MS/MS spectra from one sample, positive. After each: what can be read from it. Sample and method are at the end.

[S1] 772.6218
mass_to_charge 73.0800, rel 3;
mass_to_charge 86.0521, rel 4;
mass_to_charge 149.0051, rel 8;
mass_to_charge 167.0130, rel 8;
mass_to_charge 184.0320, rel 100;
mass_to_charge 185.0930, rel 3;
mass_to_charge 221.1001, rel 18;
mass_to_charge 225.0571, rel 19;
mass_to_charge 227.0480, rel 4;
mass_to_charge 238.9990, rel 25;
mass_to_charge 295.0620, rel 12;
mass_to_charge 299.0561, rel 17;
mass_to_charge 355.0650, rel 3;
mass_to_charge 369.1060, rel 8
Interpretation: Tentative composition C44H87NO7P+. Retention time: 32.5 min.

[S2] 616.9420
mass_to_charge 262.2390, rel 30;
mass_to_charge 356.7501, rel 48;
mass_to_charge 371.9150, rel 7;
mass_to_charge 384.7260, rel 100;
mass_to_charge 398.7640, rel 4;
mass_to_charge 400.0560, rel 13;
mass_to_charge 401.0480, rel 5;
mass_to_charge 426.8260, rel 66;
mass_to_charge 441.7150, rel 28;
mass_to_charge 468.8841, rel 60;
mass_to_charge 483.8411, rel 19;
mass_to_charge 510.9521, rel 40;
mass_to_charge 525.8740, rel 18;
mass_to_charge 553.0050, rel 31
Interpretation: Reads as inorganic or metal-containing ion. Retention time: 32.5 min.

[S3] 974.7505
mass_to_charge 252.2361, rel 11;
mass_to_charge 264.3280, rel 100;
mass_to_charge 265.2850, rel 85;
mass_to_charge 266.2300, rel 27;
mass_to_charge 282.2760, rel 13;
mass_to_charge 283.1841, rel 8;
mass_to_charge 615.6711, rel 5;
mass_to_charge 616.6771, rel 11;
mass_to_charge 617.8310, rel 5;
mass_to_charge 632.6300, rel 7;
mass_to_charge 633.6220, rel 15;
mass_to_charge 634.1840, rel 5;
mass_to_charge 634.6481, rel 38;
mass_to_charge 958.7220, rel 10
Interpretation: Tentative composition C54H104NO13+. Some main peaks are unassigned, so the spectrum may be mixed. Retention time: 32.5 min.

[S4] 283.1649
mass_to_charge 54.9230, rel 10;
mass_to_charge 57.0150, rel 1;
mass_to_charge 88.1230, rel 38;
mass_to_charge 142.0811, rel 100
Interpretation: Tentative composition C14H23N2O4+. This scan alone may not settle the call. Some main peaks are unassigned, so the spectrum may be mixed. Retention time: 32.5 min.

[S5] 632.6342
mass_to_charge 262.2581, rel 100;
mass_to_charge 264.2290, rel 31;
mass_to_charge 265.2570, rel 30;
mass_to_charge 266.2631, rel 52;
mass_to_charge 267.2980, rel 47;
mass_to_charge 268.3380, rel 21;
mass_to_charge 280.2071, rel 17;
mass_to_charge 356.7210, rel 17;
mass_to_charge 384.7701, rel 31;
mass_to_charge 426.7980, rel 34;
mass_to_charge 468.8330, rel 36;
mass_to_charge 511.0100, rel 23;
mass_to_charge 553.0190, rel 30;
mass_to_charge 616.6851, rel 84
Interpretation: The ion is C42H82NO2+. This scan alone may not settle the call. Some main peaks are unassigned, so the spectrum may be mixed. Retention time: 32.5 min.

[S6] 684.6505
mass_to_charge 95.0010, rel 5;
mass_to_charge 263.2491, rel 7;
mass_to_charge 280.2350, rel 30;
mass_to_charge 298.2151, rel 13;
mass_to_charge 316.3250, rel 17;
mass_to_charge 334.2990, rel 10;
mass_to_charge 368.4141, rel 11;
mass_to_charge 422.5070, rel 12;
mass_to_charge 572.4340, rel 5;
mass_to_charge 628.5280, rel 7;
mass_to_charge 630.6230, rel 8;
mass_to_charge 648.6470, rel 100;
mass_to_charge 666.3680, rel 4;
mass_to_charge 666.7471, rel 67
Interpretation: Tentative composition C42H86NO5+. Retention time: 32.5 min.

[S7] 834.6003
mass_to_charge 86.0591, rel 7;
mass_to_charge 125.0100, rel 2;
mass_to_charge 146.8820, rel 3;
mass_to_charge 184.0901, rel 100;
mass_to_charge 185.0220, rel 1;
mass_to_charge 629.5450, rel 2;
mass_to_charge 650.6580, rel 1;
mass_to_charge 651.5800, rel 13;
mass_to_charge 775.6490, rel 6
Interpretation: Tentative composition C48H85NO8P+. Retention time: 32.5 min.

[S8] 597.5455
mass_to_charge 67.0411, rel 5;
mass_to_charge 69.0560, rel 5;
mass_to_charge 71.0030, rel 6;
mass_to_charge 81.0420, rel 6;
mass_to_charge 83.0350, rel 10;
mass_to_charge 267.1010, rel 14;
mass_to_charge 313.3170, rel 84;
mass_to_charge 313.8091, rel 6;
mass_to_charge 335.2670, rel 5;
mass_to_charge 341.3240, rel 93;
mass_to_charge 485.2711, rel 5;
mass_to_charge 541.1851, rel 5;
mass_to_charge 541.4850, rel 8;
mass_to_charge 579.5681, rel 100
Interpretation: Tentative composition C37H73O5+. This scan alone may not settle the call. Retention time: 32.5 min.

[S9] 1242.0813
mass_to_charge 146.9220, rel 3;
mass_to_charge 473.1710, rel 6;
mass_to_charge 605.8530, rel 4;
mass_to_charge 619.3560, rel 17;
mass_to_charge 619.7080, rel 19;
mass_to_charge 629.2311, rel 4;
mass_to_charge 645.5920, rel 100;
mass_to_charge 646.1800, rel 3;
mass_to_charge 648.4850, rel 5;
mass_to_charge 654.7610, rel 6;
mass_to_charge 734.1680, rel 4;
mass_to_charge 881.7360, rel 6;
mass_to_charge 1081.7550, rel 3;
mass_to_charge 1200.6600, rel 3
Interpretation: Tentative composition C78H145O10+. Another ion of the same compound would help confirm this. Some main peaks are unassigned, so the spectrum may be mixed. Retention time: 32.5 min.

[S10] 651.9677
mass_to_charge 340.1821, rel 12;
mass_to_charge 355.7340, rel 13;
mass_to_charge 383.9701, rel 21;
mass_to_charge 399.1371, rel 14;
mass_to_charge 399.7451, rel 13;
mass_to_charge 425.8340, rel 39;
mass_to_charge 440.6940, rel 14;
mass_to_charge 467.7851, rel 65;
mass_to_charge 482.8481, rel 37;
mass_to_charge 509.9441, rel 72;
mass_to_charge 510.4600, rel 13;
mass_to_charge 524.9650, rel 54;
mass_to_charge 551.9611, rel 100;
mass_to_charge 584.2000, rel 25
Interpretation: Reads as inorganic or metal-containing ion. Retention time: 32.5 min.

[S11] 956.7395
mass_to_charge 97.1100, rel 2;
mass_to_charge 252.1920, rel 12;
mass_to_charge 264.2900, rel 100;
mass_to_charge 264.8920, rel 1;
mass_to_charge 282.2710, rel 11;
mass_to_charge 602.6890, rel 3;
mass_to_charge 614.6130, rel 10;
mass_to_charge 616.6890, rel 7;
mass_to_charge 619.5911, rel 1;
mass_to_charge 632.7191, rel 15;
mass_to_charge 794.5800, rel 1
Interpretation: Tentative composition C54H102NO12+. This scan alone may not settle the call. Some main peaks are unassigned, so the spectrum may be mixed. Retention time: 32.5 min.

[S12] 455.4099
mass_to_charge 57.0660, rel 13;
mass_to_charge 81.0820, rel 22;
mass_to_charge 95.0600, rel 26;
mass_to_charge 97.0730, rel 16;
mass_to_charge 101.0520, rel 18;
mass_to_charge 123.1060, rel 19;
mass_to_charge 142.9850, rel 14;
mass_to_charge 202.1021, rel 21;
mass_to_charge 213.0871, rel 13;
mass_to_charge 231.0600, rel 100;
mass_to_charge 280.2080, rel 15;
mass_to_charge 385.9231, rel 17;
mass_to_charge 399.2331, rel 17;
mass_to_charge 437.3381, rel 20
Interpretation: No confident formula. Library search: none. Retention time: 32.5 min.

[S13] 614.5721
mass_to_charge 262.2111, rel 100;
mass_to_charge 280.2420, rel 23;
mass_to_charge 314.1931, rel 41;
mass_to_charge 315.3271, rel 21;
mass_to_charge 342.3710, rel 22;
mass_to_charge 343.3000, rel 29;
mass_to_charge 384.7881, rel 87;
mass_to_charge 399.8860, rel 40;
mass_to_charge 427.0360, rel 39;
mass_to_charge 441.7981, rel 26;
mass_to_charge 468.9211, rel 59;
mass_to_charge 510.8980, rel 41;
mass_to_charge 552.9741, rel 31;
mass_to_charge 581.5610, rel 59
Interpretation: Tentative composition C37H76NO5+. This scan alone may not settle the call. Some main peaks are unassigned, so the spectrum may be mixed. Retention time: 32.5 min.

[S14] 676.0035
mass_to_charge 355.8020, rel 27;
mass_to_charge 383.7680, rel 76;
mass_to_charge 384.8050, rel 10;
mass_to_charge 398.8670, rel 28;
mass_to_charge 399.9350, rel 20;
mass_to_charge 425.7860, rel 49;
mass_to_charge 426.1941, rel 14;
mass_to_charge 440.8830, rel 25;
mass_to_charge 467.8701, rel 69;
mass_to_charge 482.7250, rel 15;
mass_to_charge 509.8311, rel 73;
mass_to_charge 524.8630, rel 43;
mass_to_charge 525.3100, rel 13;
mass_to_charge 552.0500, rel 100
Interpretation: Reads as inorganic or metal-containing ion. Retention time: 32.4 min.

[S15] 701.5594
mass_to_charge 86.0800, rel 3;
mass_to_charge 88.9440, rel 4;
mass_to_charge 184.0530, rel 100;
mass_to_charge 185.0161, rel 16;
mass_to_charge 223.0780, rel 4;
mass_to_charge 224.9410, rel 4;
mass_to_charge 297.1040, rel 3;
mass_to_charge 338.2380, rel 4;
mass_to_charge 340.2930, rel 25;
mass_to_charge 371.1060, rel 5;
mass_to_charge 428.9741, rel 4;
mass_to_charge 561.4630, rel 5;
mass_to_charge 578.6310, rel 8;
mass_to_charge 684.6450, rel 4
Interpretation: Tentative composition C39H78N2O6P+. This scan alone may not settle the call. Retention time: 32.4 min.

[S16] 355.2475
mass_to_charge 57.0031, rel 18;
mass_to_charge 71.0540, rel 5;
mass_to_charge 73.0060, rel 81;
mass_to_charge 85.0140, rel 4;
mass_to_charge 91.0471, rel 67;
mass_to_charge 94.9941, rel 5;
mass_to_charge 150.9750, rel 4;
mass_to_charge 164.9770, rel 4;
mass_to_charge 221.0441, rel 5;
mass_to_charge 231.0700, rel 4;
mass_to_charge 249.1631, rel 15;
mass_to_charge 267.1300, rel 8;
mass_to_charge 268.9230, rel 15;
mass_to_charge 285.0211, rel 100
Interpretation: Reads as siloxane background ion. This scan alone may not settle the call. Retention time: 32.4 min.

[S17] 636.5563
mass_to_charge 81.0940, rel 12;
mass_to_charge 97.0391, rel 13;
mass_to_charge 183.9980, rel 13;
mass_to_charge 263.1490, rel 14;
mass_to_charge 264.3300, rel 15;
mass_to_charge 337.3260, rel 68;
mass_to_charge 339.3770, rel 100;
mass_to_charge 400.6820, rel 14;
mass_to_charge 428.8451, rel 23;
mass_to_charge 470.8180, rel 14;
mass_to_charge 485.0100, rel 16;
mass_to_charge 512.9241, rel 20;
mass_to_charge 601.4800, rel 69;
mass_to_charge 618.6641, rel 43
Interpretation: Tentative composition C37H75NNaO5+. Another ion of the same compound would help confirm this. Some main peaks are unassigned, so the spectrum may be mixed. Retention time: 32.5 min.

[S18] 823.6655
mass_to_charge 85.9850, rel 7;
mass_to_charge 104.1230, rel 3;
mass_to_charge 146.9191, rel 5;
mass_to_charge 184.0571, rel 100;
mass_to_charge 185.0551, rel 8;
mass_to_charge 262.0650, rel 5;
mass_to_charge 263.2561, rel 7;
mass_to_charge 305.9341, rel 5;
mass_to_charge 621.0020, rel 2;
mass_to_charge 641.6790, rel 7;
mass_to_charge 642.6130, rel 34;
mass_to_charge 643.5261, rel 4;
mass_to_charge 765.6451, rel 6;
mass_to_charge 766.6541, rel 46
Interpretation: The ion is C46H93N2NaO6P+. This scan alone may not settle the call. Retention time: 32.4 min.

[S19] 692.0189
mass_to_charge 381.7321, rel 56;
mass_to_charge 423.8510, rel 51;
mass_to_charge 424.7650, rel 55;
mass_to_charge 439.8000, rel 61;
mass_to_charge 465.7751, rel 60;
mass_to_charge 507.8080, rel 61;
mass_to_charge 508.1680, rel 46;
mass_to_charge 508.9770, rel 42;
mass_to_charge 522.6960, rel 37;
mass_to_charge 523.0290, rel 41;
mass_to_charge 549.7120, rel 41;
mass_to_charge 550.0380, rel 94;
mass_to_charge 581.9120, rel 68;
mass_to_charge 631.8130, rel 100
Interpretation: Reads as inorganic or metal-containing ion. Retention time: 32.5 min.

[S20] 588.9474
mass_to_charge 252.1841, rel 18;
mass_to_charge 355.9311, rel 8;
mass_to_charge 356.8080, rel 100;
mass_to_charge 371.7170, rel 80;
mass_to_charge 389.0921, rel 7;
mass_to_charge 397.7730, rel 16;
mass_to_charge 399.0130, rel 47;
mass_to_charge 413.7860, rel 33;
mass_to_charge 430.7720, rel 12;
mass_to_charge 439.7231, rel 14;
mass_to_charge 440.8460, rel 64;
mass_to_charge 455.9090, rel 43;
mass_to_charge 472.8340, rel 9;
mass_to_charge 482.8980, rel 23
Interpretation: Reads as inorganic or metal-containing ion. Retention time: 32.4 min.

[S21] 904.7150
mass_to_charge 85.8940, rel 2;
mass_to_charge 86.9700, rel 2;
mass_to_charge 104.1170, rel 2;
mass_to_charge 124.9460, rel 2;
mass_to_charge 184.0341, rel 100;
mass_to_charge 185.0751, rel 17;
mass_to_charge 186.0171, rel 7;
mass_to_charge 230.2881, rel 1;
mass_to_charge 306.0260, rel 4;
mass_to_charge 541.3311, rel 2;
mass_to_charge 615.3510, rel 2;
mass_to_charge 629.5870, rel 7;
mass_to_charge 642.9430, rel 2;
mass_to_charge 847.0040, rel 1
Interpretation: Tentative composition C54H99NO7P+. This scan alone may not settle the call. Some main peaks are unassigned, so the spectrum may be mixed. Retention time: 32.4 min.

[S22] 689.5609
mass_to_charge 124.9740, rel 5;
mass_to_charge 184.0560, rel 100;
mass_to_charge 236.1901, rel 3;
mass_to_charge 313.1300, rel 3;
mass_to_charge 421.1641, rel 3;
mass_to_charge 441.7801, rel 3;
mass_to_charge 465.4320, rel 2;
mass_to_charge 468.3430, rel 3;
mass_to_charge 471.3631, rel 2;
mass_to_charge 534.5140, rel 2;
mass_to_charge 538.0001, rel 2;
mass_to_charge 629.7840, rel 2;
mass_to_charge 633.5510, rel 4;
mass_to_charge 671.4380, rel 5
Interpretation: Tentative composition C38H78N2O6P+. This scan alone may not settle the call. Some main peaks are unassigned, so the spectrum may be mixed. Retention time: 32.5 min.

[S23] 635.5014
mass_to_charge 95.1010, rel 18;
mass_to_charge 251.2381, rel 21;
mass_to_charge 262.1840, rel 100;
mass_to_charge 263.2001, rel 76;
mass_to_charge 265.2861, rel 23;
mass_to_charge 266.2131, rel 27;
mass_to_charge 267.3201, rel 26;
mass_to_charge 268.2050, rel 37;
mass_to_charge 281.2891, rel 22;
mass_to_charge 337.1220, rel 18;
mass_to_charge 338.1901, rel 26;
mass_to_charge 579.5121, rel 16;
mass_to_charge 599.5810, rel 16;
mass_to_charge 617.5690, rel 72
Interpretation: Tentative composition C37H72KO5+. Another ion of the same compound would help confirm this. Retention time: 32.5 min.

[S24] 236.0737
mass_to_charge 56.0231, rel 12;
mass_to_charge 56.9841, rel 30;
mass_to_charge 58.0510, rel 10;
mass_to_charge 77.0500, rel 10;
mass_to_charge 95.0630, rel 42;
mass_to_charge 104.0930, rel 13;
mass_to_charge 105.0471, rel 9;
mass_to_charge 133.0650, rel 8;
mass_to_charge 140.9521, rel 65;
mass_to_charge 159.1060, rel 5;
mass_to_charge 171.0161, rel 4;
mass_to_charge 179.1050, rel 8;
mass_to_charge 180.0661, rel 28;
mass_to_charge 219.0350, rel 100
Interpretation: Tentative composition C12H14NO2S+. Retention time: 32.5 min.

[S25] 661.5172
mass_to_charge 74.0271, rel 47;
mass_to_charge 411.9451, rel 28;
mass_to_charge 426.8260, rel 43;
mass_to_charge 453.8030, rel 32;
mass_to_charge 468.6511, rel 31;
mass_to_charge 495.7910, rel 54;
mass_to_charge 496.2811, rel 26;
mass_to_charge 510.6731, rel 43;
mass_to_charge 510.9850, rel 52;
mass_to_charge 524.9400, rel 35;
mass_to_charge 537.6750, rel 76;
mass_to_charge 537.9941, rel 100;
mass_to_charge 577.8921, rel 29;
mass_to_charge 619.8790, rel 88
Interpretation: The ion is C39H74KO5+. Another ion of the same compound would help confirm this. Some main peaks are unassigned, so the spectrum may be mixed. Retention time: 32.5 min.

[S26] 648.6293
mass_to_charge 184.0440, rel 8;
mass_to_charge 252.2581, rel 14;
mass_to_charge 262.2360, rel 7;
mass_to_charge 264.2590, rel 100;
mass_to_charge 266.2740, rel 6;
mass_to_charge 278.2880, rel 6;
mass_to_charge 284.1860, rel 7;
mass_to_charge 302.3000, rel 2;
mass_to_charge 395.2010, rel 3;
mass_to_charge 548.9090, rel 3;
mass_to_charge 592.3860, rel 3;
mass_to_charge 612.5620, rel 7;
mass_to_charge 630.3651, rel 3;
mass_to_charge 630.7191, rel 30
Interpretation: Tentative composition C42H82NO3+. Some main peaks are unassigned, so the spectrum may be mixed. Retention time: 32.5 min.

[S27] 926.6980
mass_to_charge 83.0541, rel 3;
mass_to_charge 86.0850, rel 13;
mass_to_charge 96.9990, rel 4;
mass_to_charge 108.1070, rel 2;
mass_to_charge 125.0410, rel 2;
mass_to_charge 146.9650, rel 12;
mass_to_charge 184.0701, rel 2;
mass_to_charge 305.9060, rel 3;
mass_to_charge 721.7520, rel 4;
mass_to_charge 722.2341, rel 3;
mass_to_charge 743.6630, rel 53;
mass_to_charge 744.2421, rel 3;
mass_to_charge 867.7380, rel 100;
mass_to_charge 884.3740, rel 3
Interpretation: Tentative composition C54H98NNaO7P+. Another ion of the same compound would help confirm this. Some main peaks are unassigned, so the spectrum may be mixed. Retention time: 32.5 min.

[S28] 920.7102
mass_to_charge 86.0170, rel 12;
mass_to_charge 103.9850, rel 4;
mass_to_charge 146.9990, rel 5;
mass_to_charge 184.0510, rel 77;
mass_to_charge 185.0750, rel 8;
mass_to_charge 186.0790, rel 3;
mass_to_charge 327.1860, rel 3;
mass_to_charge 600.2361, rel 4;
mass_to_charge 614.8990, rel 4;
mass_to_charge 638.3400, rel 3;
mass_to_charge 654.6580, rel 100;
mass_to_charge 778.6580, rel 77;
mass_to_charge 779.0640, rel 7;
mass_to_charge 837.7190, rel 67, ann C54H95NO5+•
Interpretation: Tentative composition C54H99NO8P+. Retention time: 32.4 min.

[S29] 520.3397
mass_to_charge 59.9900, rel 2;
mass_to_charge 86.0710, rel 6;
mass_to_charge 159.0930, rel 4;
mass_to_charge 160.0660, rel 2;
mass_to_charge 184.0600, rel 100, ann C8H10NO4+;
mass_to_charge 240.0911, rel 3;
mass_to_charge 282.2470, rel 2;
mass_to_charge 299.0520, rel 3;
mass_to_charge 299.8511, rel 3;
mass_to_charge 300.2380, rel 2;
mass_to_charge 337.2700, rel 3;
mass_to_charge 381.1930, rel 2;
mass_to_charge 383.2821, rel 4;
mass_to_charge 502.4390, rel 13
Interpretation: Tentative composition C26H51NO7P+. Retention time: 32.5 min.

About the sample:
Species: Homo sapiens
Instrument: Orbitrap Eclipse
Preparation in this study: NIST SRM 1950 plasma lipid extract, capillary nanoLC, nanoelectrospray, Orbitrap Eclipse; data-dependent MS/MS acquired in Orbitrap or linear ion trap.
Material: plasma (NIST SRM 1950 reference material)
Method: MS/MS in quadrupole linear ion trap
Study: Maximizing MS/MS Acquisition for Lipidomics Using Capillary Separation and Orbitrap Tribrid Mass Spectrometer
Tags: lipidomics, nanoLC, tribrid instrument
